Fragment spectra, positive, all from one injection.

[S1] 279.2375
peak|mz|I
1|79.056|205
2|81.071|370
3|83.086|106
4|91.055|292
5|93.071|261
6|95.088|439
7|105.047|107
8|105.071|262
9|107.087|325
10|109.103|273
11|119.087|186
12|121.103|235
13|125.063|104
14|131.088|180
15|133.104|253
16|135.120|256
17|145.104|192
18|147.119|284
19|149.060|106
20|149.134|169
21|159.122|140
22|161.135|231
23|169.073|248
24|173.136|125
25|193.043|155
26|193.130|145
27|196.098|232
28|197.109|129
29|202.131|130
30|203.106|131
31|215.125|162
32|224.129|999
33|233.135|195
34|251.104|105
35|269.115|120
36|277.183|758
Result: Small ions: 83.086 C6H11+. No formula scored well. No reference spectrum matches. Retention 5.4 min.

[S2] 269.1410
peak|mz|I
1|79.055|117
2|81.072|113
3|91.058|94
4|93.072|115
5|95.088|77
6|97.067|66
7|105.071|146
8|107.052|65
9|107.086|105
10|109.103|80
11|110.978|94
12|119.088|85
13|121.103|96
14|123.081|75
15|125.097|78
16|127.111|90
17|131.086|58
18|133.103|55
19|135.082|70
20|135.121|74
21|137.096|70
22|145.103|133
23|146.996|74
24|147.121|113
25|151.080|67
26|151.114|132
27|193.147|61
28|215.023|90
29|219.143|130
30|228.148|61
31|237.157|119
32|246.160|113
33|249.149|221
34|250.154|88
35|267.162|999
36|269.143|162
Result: Mass differences fit C6H10O5 to 107.086. Small ions: 125.097 C8H13O+, 109.103 C8H13+, 107.086 C8H11+, 81.072 C6H9+, 79.055 C6H7+. No formula scored well. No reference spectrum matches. Retention 5.3 min.

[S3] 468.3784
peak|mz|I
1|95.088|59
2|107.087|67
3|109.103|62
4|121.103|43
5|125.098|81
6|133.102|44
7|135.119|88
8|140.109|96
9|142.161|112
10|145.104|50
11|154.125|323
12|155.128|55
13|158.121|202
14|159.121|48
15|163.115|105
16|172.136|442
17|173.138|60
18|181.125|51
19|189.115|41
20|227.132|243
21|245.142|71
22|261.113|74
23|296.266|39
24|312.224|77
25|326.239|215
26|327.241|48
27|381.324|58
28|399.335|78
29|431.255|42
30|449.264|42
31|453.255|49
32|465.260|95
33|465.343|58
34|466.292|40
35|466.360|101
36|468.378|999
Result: Small ions: 125.098 C8H13O+, 109.103 C8H13+, 107.087 C8H11+. No formula scored well. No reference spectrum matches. Retention 5.3 min.

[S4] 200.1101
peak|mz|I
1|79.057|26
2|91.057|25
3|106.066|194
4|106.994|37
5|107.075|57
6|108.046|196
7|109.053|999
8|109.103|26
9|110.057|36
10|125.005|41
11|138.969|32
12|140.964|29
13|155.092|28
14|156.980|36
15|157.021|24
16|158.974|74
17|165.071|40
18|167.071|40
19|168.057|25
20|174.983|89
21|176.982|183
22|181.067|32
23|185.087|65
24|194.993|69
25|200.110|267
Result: Candidate ion formulas, none certain: C10H18NOS+, score 0.54. Assuming C10H18NOS+: main product ions: 165.071 C10H13S+, 108.046 C3H10NOS+, 106.066 C7H8N+. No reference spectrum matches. Retention 5.1 min.

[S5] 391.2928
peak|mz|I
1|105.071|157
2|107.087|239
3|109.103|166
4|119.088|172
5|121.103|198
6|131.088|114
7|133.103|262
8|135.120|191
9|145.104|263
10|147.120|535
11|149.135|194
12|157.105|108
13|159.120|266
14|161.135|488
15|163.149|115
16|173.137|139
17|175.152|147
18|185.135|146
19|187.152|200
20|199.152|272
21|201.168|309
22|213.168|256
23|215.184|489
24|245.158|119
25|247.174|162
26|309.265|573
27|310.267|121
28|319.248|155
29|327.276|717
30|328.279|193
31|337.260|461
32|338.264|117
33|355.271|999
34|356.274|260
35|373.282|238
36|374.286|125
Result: Mass differences fit H2O to 373.282, 2 H2O to 355.271, 3 H2O to 337.260, CH2O2 + H2O to 327.276. Small ions: 163.149 C12H19+, 107.087 C8H11+. No formula scored well. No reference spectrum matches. Retention 5.4 min.

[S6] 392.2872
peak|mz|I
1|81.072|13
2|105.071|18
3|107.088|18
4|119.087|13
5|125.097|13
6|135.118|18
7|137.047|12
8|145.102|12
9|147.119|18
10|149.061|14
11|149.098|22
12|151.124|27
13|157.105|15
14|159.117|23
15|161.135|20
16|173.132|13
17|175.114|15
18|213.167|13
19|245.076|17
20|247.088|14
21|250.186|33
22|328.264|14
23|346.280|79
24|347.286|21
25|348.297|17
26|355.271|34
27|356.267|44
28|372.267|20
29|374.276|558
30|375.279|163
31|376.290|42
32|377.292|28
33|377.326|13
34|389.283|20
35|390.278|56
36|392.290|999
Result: Mass differences fit H2O to 374.276, CH2O2 to 346.280. No formula scored well. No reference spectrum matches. Retention 5.0 min.

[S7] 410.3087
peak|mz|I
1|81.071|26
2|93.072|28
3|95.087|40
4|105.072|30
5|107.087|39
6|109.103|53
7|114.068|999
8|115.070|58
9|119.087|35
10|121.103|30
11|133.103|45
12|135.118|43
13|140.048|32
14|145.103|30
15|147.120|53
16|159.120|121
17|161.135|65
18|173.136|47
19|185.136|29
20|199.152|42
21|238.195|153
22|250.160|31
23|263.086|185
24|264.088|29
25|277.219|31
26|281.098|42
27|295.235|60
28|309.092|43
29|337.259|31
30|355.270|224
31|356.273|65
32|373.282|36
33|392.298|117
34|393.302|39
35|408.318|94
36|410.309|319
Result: Mass differences fit H2O to 392.298. Candidate ion formulas, none certain: C24H44NO2S+, score 0.09. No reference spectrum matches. Retention 5.1 min.

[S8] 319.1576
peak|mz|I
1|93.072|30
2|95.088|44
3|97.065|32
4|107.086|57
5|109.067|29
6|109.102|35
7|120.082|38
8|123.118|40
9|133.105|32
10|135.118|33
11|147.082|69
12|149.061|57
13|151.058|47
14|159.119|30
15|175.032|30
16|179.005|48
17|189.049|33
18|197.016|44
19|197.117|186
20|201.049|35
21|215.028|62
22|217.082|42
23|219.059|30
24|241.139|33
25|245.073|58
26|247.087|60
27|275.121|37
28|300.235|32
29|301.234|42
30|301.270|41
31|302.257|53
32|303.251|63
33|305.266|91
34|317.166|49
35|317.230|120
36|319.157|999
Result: Small ions: 135.118 C10H15+, 109.102 C8H13+, 107.086 C8H11+. No formula scored well. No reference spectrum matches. Retention 5.1 min.

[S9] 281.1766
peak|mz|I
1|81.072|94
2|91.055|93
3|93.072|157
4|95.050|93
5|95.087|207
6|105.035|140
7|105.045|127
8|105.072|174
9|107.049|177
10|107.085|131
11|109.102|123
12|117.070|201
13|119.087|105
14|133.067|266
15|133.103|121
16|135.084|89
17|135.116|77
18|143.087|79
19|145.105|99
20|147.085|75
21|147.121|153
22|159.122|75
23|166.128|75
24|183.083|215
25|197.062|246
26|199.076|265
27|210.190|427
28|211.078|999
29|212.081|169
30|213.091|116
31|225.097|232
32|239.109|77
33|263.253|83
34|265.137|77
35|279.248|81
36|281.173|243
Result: Small ions: 109.102 C8H13+, 95.087 C7H11+. No formula scored well. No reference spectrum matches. Retention 5.0 min.

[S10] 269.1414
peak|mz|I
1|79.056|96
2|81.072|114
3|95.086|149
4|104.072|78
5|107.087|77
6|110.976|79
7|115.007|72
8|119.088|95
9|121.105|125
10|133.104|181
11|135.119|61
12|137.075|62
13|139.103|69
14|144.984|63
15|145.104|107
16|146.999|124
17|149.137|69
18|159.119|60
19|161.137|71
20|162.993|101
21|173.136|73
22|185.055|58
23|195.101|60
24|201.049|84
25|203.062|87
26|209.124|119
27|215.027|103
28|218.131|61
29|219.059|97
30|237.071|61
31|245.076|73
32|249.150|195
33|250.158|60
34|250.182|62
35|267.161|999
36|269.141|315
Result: Ion formula probably C14H21O5+. This scan alone may not settle the call. Some main peaks are unassigned, so the spectrum may be mixed. Retention 5.4 min.

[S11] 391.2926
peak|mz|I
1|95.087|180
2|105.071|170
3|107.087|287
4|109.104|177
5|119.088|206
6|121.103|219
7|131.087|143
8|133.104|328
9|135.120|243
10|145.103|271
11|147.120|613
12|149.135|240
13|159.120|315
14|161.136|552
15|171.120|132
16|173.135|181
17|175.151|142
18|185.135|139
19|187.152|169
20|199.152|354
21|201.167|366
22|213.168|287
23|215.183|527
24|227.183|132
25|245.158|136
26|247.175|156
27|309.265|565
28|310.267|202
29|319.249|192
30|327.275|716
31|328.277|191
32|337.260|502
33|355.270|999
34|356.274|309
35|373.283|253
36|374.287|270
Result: Mass differences fit H2O to 373.283, 2 H2O to 355.270, 3 H2O to 337.260, CH2O2 + H2O to 327.275. Small ions: 121.103 C9H13+, 95.087 C7H11+. No formula scored well. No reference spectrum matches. Retention 5.4 min.

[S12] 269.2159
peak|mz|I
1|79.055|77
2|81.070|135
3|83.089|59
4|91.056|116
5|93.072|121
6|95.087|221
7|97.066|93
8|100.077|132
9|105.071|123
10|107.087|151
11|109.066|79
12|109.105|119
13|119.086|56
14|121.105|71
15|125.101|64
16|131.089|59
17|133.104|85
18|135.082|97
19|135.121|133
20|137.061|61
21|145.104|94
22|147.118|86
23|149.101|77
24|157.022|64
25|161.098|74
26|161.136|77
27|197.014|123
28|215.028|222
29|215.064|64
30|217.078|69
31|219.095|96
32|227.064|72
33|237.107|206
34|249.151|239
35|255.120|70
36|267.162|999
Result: Small ions: 97.066 C6H9O+. No formula scored well. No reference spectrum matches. Retention 5.1 min.

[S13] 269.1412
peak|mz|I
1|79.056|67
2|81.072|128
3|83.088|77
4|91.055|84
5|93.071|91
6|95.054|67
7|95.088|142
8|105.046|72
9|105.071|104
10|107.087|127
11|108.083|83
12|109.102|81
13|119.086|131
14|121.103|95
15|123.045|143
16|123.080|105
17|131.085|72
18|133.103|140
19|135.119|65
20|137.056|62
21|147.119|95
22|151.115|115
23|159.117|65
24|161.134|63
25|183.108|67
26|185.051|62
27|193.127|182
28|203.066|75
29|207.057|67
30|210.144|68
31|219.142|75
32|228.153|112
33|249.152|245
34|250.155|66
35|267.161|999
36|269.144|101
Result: Mass differences fit C6H10O5 to 107.087. Small ions: 109.102 C8H13+, 107.087 C8H11+, 93.071 C7H9+, 79.056 C6H7+. No formula scored well. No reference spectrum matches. Retention 5.3 min.

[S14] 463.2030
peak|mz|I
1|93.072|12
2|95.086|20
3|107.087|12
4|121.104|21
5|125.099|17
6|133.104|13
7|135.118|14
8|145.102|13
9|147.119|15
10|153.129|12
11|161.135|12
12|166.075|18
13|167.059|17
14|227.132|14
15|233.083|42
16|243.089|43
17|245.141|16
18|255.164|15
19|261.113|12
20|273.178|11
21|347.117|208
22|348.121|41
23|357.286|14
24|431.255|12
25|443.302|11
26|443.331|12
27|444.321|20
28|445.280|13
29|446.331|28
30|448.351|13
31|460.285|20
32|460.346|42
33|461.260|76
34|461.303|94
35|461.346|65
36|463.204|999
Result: Small ions: 153.129 C10H17O+, 135.118 C10H15+, 107.087 C8H11+, 95.086 C7H11+. No formula scored well. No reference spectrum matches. Retention 5.3 min.

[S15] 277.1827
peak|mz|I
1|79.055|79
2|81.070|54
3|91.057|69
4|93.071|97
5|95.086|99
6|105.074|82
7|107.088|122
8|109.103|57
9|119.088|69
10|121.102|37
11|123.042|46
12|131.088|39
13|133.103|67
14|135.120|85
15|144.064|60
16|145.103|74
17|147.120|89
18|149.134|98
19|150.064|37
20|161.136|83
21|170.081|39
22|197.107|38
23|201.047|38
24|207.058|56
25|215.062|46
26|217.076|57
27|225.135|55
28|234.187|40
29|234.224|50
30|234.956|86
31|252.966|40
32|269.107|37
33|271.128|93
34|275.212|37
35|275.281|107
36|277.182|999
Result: Small ions: 121.102 C9H13+, 109.103 C8H13+, 95.086 C7H11+, 93.071 C7H9+, 79.055 C6H7+. No formula scored well. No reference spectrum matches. Retention 5.3 min.

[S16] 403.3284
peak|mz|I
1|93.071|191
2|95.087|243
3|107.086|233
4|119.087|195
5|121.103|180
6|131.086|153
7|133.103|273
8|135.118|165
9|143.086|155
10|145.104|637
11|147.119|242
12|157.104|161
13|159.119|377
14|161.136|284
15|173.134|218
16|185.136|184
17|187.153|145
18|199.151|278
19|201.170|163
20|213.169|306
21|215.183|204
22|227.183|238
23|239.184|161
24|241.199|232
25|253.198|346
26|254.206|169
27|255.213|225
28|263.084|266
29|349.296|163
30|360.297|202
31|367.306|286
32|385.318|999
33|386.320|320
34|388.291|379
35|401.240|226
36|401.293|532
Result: Mass differences fit H2O to 385.318, 2 H2O to 367.306, 3 H2O to 349.296. Small ions: 135.118 C10H15+, 107.086 C8H11+, 95.087 C7H11+, 93.071 C7H9+. No formula scored well. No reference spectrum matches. Retention 5.1 min.

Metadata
Organism or sample type: Homo sapiens
MS platform: impact
Extract: methanol-water (1:1)
Method: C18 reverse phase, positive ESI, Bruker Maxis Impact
Clinical group: type 1 diabetes
Material: feces
Title: SEED Grants - - Fecal
Tags: GNPS, SEED Grants, Metabolomics, Fecal
Repository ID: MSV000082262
